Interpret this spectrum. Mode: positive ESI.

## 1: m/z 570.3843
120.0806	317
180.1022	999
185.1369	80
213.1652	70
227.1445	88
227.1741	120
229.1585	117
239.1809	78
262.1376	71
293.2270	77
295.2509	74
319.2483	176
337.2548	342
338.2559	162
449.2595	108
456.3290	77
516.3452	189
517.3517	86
Ion formula probably C34H52NO6+. Elutes at 6.0 min.
Annotated peaks: 120.0806: C8H10N+; 180.1022: C10H14NO2+; 213.1652: C16H21+; 229.1585: C16H21O+; 239.1809: C18H23+; 293.2270: C22H29+; 319.2483: C17H35O5+; 516.3452: C34H46NO3+ (loss of 3 H2O); 517.3517: C31H49O6+ (loss of C3H3N)
Chance of each structure for C34H51NO6 [M+H]+: COC(=O)C(Cc1ccccc1)NC(=O)CCC(C)C1CCC2C3C(O)CC4CC(O)CCC4(C)C3CC(O)C12C, p=0.44; other, p=0.56

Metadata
Source: Homo sapiens
Acquired on: maXis
Preparation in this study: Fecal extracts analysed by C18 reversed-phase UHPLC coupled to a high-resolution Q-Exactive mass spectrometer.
Study design: Untargeted metabolomics of human fecal samples from people with inflammatory bowel disease (Crohn's disease, ulcerative colitis) and healthy people, to relate metabolite profiles to disease group and severity. Runs include extraction blanks, no-injection blanks and standard mixes.
Material: feces
Clinical group: Crohn's disease
Project: IBD Severity Part 2 Human Samples
